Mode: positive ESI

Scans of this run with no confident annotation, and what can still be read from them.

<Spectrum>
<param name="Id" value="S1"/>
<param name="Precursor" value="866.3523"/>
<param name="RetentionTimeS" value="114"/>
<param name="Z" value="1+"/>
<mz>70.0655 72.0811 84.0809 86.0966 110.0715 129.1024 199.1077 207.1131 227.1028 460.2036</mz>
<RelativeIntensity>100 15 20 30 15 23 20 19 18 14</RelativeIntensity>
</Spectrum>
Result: Low-mass fragments fit 129.1024 C6H13N2O+, 86.0966 C5H12N+, 70.0655 C4H8N+. Formula: undetermined. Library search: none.

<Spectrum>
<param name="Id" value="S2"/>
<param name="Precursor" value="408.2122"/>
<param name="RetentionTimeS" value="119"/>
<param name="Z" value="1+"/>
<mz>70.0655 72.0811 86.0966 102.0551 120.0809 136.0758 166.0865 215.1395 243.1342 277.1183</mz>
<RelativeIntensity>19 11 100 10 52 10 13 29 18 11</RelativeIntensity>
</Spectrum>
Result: Tentatively Ile-Glu-Phe, CCC(C)C(N)C(=O)NC(CCC(=O)O)C(=O)NC(Cc1ccccc1)C(=O)O or a related isomer (C20H29N3O6, [M+H]+).
Ranked candidates for C20H29N3O6 [M+H]+: Ile-Glu-Phe, CCC(C)C(N)C(=O)NC(CCC(=O)O)C(=O)NC(Cc1ccccc1)C(=O)O, p=0.34 | Leu-Glu-Phe, CC(C)CC(N)C(=O)NC(CCC(=O)O)C(=O)NC(Cc1ccccc1)C(=O)O, p=0.09 | Glu-Ile-Phe, CCC(C)C(NC(=O)C(N)CCC(=O)O)C(=O)NC(Cc1ccccc1)C(=O)O, p=0.04 | other, p=0.53

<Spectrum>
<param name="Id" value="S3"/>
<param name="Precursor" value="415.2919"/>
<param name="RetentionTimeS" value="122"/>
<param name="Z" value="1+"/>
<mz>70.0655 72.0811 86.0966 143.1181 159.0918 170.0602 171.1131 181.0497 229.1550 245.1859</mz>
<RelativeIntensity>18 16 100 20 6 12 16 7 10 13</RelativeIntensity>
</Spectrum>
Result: Tentatively CC(C)CC(NC(=O)C(CC(C)C)NC(=O)C(NC(=O)C(C)N)C(C)C)C(=O)O or a related isomer (C20H38N4O5, [M+H]+). Likely class: Polypeptides.

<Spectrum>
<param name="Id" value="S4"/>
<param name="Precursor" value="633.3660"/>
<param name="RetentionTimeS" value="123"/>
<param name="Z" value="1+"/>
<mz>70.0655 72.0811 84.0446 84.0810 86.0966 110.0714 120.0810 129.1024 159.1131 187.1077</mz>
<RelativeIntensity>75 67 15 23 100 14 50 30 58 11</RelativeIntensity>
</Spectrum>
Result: Low-mass fragments fit 86.0966 C5H12N+, 72.0811 C4H10N+, 70.0655 C4H8N+. Formula: undetermined. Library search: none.

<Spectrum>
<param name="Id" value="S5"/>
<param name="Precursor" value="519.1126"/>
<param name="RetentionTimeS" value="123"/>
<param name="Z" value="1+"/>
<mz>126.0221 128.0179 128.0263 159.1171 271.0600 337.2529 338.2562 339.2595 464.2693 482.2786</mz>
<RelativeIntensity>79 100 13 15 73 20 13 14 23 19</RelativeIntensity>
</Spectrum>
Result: Low-mass fragments fit 159.1171 C12H15+. Formula: undetermined. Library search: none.

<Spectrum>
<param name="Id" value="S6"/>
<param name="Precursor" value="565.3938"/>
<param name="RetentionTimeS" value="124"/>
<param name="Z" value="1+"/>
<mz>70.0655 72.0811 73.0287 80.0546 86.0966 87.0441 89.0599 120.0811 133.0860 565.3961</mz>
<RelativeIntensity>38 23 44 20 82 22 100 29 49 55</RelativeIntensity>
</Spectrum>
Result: Low-mass fragments fit 133.0860 C6H13O3+, 89.0599 C4H9O2+, 86.0966 C5H12N+. Tentative formulas, best first: C30H53N4O6+ 0.11. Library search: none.

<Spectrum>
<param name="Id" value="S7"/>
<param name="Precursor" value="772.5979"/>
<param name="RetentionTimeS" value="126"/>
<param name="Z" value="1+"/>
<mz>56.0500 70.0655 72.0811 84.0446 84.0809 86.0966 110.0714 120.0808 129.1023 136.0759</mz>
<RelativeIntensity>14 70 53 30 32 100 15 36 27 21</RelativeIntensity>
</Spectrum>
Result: Low-mass fragments fit 86.0966 C5H12N+, 72.0811 C4H10N+, 70.0655 C4H8N+. Formula: undetermined. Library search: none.

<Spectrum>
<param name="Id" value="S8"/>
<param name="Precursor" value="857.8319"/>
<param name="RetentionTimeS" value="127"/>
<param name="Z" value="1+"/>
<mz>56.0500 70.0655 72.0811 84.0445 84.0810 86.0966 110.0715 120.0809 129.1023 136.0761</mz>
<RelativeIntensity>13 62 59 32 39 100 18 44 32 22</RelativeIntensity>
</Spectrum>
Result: Low-mass fragments fit 86.0966 C5H12N+, 72.0811 C4H10N+, 70.0655 C4H8N+. Formula: undetermined. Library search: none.

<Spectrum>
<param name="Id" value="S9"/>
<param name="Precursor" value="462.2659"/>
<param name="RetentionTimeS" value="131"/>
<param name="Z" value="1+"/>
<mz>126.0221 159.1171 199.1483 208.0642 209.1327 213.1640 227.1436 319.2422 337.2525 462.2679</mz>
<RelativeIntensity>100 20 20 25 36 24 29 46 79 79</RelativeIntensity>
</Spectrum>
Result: Peaks explained: 337.2525 C24H33O+, 319.2422 C24H31+, 227.1436 C16H19O+, 209.1327 C16H17+, 208.0642 C7H14NO4S+, 126.0221 C2H8NO3S+. Ion formula probably C26H40NO4S+.

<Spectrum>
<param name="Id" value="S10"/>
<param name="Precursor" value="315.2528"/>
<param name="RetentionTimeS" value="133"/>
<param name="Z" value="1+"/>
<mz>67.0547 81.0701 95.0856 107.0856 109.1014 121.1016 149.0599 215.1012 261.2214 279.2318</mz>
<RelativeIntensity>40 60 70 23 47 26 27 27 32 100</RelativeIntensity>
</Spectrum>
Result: Losses from the precursor: 2 H2O to 279.2318, 3 H2O to 261.2214. Assigned ions: 279.2318 C18H31O2+, 109.1014 C8H13+, 95.0856 C7H11+, 81.0701 C6H9+. Tentatively the lipid FA 18:1;O2 (C18H34O4, [M+H]+).

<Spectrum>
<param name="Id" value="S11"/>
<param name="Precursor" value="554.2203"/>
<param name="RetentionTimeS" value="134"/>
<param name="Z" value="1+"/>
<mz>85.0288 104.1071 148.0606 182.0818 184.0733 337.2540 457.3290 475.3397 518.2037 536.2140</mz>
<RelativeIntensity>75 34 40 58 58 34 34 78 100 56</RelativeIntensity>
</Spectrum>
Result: Low-mass fragments fit 104.1071 C5H14NO+, 85.0288 C4H5O2+. Formula: undetermined. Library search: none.

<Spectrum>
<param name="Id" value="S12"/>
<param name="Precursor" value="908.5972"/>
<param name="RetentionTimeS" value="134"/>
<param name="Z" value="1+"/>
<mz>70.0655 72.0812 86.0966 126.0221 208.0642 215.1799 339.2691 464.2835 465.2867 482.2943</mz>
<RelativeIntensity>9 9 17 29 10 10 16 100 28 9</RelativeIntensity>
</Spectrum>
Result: Low-mass fragments fit 86.0966 C5H12N+, 72.0812 C4H10N+, 70.0655 C4H8N+. Formula: undetermined. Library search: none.

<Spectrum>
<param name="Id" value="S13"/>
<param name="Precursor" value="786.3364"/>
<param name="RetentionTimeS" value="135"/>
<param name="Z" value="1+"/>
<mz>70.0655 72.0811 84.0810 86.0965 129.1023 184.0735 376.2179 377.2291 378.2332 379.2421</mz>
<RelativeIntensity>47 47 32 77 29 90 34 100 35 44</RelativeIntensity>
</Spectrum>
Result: Low-mass fragments fit 86.0965 C5H12N+, 72.0811 C4H10N+, 70.0655 C4H8N+. Formula: undetermined. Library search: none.

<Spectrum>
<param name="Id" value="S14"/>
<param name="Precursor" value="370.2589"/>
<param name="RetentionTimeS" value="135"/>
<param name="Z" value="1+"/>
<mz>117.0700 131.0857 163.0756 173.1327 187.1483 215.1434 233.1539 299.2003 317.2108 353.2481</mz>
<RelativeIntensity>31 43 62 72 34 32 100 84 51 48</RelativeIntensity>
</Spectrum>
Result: The ion is C20H36NO5+.

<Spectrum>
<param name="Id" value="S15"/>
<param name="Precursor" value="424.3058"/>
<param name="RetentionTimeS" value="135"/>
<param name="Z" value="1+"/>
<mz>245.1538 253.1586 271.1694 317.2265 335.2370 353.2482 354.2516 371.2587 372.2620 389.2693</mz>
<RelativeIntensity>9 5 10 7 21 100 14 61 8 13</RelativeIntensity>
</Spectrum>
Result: Losses from the precursor: H2O + NH3 to 389.2693. Likely CC(CCC(=O)O)C1CCC2C3C(=O)C(O)C4CC(O)CCC4(C)C3CCC12C or a close isomer (C24H38O5, [M+NH4]+).
Ranked candidates for C24H38O5 [M+NH4]+: CC(CCC(=O)O)C1CCC2C3C(=O)C(O)C4CC(O)CCC4(C)C3CCC12C, p=0.14 | other, p=0.86
